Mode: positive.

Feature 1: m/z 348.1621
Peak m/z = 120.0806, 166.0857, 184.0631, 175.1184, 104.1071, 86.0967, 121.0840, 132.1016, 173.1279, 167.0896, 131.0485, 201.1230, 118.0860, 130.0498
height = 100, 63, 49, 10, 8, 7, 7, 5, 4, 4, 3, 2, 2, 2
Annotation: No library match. No formula scored well. Fragments with one fitting formula: 120.0806 C8H10N+, 104.1071 C5H14NO+, 86.0967 C5H12N+. Often a marker: 120.0806 (phenylalanine immonium); isomers are possible. Elutes at 1.9 min.

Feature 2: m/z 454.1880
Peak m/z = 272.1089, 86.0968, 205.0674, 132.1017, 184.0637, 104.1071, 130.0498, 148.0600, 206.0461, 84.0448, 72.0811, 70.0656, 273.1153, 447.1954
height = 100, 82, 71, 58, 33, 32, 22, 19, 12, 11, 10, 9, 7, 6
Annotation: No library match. Ranked ion formulas (unconfirmed): C22H32NO7S+, score 0.70. If C22H32NO7S+: fragments: 273.1153 C13H21O4S+, 272.1089 C16H18NOS+, 205.0674 C12H13OS+, 184.0637 C5H14NO4S+, 148.0600 C5H10NO4+, 132.1017 C6H14NO2+, 130.0498 C5H8NO3+, 104.1071 C5H14NO+, 86.0968 C5H12N+, 84.0448 C4H6NO+, 72.0811 C4H10N+, 70.0656 C4H8N+. Elutes at 1.9 min.

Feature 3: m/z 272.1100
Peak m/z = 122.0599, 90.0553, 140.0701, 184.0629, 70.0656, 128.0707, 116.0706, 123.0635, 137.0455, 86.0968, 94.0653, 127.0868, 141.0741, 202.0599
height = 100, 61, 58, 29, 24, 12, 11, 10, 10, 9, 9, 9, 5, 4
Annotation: Tentative composition C10H19NNaO6+. This ion alone may not settle the call. Estimated probability 0.55. Elutes at 1.9 min.
Peak assignments: m/z 70.0656 C4H8N+; m/z 86.0968 C5H12N+ (C5H7NaO6 lost); m/z 90.0553 C3H8NO2+ (C7H11NaO4 lost); m/z 94.0653 C6H8N+ (C4H11NaO6 lost); m/z 116.0706 C5H10NO2+ (C5H9NaO4 lost); m/z 122.0599 C7H8NO+ (C3H11NaO5 lost); m/z 128.0707 C6H10NO2+ (C4H9NaO4 lost); m/z 140.0701 C7H10NO2+ (C3H9NaO4 lost)

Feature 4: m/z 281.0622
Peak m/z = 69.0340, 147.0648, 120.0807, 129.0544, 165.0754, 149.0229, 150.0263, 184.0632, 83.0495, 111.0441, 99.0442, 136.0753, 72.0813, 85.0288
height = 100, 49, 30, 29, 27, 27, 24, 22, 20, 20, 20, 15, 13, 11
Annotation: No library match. No formula scored well. Fragments with one fitting formula: 129.0544 C6H9O3+, 111.0441 C6H7O2+, 99.0442 C5H7O2+, 85.0288 C4H5O2+, 83.0495 C5H7O+, 72.0813 C4H10N+, 69.0340 C4H5O+. Elutes at 1.9 min.

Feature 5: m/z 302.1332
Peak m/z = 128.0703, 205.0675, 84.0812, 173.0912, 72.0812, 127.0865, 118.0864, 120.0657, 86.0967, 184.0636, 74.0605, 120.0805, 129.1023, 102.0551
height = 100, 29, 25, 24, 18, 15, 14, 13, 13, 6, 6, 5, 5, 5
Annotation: Tentative composition C12H20N3O6+. Class: Carboxylic acids and derivatives. Estimated probability 0.84. Elutes at 2.1 min.
Peak assignments: m/z 72.0812 C4H10N+; m/z 74.0605 C3H8NO+; m/z 84.0812 C5H10N+; m/z 86.0967 C5H12N+; m/z 102.0551 C4H8NO2+; m/z 118.0864 C5H12NO2+ (C7H8N2O4 lost); m/z 120.0657 C4H10NO3+ (C8H10N2O3 lost); m/z 120.0805 C8H10N+ (C4H10N2O6 lost); m/z 127.0865 C6H11N2O+ (C6H9NO5 lost); m/z 128.0703 C6H10NO2+ (C6H10N2O4 lost); m/z 129.1023 C6H13N2O+ (C6H7NO5 lost); m/z 173.0912 C7H13N2O3+ (C5H7NO3 lost)
Chance of each structure: gamma-glutamyl-meso-diaminopimelic acid, NC(CCCC(NC(=O)CCC(N)C(=O)O)C(=O)O)C(=O)O as [M+H-H2O]+: 0.30; NCC(=O)N1CCCC1C(=O)OC(=O)C(N)CCC(=O)O as [M+H]+: 0.03; not listed: 0.67

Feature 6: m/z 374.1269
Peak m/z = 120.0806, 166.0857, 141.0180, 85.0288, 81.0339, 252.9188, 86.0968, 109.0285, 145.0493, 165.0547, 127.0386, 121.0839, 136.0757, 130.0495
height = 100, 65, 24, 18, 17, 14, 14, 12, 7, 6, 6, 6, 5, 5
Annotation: Tentative composition C12H24NO12+. A better scan would help confirm this. Estimated probability 0.84. Elutes at 2.1 min.
Peak assignments: m/z 81.0339 C5H5O+; m/z 85.0288 C4H5O2+; m/z 109.0285 C6H5O2+; m/z 127.0386 C6H7O3+; m/z 141.0180 C6H5O4+; m/z 145.0493 C6H9O4+; m/z 165.0547 C9H9O3+; m/z 166.0857 C9H12NO2+

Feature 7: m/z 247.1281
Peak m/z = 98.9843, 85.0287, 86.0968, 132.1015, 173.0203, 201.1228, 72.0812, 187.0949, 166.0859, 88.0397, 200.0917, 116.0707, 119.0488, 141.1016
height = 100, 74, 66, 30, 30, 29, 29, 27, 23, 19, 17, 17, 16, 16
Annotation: C10H19N2O5+; most likely C10H18N2O5 as [M+H]+. No structure assigned. Class: Carboxylic acids and derivatives. Estimated probability 0.97. Elutes at 2.1 min.
Peak assignments: m/z 72.0812 C4H10N+ (C6H9NO5 lost); m/z 85.0287 C4H5O2+ (C6H14N2O3 lost); m/z 86.0968 C5H12N+ (C5H7NO5 lost); m/z 88.0397 C3H6NO2+ (C7H13NO3 lost); m/z 116.0707 C5H10NO2+ (C5H9NO3 lost); m/z 119.0488 C8H7O+ (C2H12N2O4 lost); m/z 132.1015 C6H14NO2+ (C4H5NO3 lost); m/z 141.1016 C7H13N2O+ (C3H6O4 lost); m/z 166.0859 C9H12NO2+ (CH7NO3 lost); m/z 200.0917 C9H14NO4+ (CH5NO lost); m/z 201.1228 C9H17N2O3+ (CH2O2 lost)

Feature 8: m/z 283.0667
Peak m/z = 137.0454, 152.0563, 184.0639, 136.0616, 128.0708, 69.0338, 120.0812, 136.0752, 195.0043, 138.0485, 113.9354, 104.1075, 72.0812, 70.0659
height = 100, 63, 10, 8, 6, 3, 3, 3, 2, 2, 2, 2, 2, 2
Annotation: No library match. Ranked ion formulas (unconfirmed): C11H15N4OS2+, score 0.37. Fragments with one fitting formula: 137.0454 C5H5N4O+, 136.0616 C5H6N5+, 128.0708 C6H10NO2+. Elutes at 2.2 min.

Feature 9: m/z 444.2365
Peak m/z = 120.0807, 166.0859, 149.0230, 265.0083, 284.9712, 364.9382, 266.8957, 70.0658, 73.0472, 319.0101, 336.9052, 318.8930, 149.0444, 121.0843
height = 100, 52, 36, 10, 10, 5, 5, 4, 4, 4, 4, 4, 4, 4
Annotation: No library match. Ranked ion formulas (unconfirmed): C25H34NO6+, score 0.51. If C25H34NO6+: assigned ions: 166.0859 C9H12NO2+, 149.0230 C8H5O3+, 120.0807 C8H10N+, 70.0658 C4H8N+. Elutes at 2.2 min.

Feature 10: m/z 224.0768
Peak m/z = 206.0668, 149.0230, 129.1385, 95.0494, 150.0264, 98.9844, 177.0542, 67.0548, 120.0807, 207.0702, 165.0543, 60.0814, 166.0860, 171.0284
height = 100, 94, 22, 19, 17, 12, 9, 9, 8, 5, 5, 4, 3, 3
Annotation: C8H10N5O3+; most likely C8H9N5O3 as [M+H]+. No structure assigned. Elutes at 2.2 min.

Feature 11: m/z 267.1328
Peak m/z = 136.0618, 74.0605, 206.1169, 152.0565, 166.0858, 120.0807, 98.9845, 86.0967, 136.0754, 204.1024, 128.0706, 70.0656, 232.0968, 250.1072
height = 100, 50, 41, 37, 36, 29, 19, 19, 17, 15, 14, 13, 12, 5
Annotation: Composition C13H19N2O4+; not identified further. Class: Carboxylic acids and derivatives. Estimated probability 1.00. Elutes at 2.2 min.
Peak assignments: m/z 70.0656 C4H8N+ (C9H11NO4 lost); m/z 74.0605 C3H8NO+ (C10H11NO3 lost); m/z 86.0967 C5H12N+ (C8H7NO4 lost); m/z 120.0807 C8H10N+ (C5H9NO4 lost); m/z 128.0706 C6H10NO2+ (C7H9NO2 lost); m/z 136.0754 C8H10NO+ (C5H9NO3 lost); m/z 166.0858 C9H12NO2+ (C4H7NO2 lost); m/z 204.1024 C12H14NO2+ (CH5NO2 lost); m/z 206.1169 C12H16NO2+ (CH3NO2 lost); m/z 232.0968 C13H14NO3+ (H2O + NH3 lost); m/z 250.1072 C13H16NO4+ (NH3 lost)

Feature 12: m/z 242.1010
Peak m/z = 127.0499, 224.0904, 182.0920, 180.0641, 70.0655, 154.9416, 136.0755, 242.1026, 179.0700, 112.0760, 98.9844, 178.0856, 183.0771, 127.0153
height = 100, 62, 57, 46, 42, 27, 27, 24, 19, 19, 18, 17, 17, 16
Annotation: Tentative composition C11H16NO5+. A better scan would help confirm this. Elutes at 2.2 min.

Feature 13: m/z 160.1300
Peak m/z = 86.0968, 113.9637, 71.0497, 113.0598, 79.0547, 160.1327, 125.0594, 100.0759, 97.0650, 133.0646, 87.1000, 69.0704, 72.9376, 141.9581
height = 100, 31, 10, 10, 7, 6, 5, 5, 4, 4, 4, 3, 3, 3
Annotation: Tentative composition C8H18NO2+. Estimated probability 0.89. Elutes at 2.3 min.
Peak assignments: m/z 71.0497 C4H7O+ (C4H11NO lost); m/z 79.0547 C6H7+ (C2H11NO2 lost); m/z 86.0968 C5H12N+ (C3H6O2 lost); m/z 97.0650 C6H9O+ (C2H9NO lost); m/z 100.0759 C5H10NO+ (C3H8O lost); m/z 160.1327 C8H18NO2+ precursor

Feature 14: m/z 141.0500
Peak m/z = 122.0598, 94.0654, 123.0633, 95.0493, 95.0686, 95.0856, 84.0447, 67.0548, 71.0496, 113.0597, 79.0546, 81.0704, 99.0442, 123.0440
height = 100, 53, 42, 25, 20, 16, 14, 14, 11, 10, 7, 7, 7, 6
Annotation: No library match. No formula scored well. Fragments with one fitting formula: 94.0654 C6H8N+, 81.0704 C6H9+, 79.0546 C6H7+, 67.0548 C5H7+. Elutes at 2.3 min.

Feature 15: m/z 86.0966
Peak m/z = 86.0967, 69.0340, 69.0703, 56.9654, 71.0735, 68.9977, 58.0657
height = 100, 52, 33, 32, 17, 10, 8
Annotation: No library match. No formula scored well. Losses from the precursor: NH3 to 69.0703, C2H4 to 58.0657. Fragments with one fitting formula: 69.0703 C5H9+, 58.0657 C3H8N+. Elutes at 2.3 min.

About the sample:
Organisms in the study include: Bacteria, Fungi
Mass spectrometer: Q Exactive Plus
Setting: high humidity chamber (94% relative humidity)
Material: building material coupon swab
Dataset: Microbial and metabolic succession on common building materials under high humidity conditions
Keywords: metabolomics, built environment
